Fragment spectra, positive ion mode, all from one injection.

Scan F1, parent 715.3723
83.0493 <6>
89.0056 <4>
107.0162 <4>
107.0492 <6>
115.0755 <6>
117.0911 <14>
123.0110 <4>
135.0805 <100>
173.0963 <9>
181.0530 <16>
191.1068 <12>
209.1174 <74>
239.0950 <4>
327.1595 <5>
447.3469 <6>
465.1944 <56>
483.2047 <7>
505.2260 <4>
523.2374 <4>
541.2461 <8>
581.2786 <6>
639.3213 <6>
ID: Small ions: 135.0805 C9H11O+, 117.0911 C6H13O2+, 115.0755 C6H11O2+, 107.0492 C7H7O+, 83.0493 C5H7O+. Retention time: 7.7 min.

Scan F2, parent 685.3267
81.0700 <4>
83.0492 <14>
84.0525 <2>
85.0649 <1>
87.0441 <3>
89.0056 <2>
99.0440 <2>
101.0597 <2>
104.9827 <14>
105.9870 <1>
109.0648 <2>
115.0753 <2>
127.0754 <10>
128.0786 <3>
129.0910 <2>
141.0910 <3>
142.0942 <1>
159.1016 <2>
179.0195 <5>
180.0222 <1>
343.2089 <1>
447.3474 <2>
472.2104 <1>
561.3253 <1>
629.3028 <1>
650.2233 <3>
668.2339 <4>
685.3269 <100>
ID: Small ions: 159.1016 C8H15O3+, 141.0910 C8H13O2+, 129.0910 C7H13O2+, 127.0754 C7H11O2+, 115.0753 C6H11O2+, 109.0648 C7H9O+, 101.0597 C5H9O2+, 99.0440 C5H7O2+, 87.0441 C4H7O2+, 85.0649 C5H9O+, 83.0492 C5H7O+, 81.0700 C6H9+. Retention time: 7.7 min.

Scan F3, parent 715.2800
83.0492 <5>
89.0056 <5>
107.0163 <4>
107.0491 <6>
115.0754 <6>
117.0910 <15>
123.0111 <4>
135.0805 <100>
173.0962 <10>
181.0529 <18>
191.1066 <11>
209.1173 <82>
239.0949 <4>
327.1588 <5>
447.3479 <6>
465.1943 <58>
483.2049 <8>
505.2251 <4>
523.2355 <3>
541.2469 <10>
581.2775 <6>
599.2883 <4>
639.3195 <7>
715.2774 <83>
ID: Small ions: 135.0805 C9H11O+, 117.0910 C6H13O2+, 115.0754 C6H11O2+, 107.0491 C7H7O+. Retention time: 7.7 min.

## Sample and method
Source given for the study: environmental samples
Mass spectrometer: Q Exactive
Preparation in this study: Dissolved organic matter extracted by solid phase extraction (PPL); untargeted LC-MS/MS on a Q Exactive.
Sample: material: coral reef dissolved organic matter (PPL extract); setting: coral reef incubation experiment; extract: solid phase extraction PPL
Study: Coral reef DOM - REACTOME Hawaii 2017
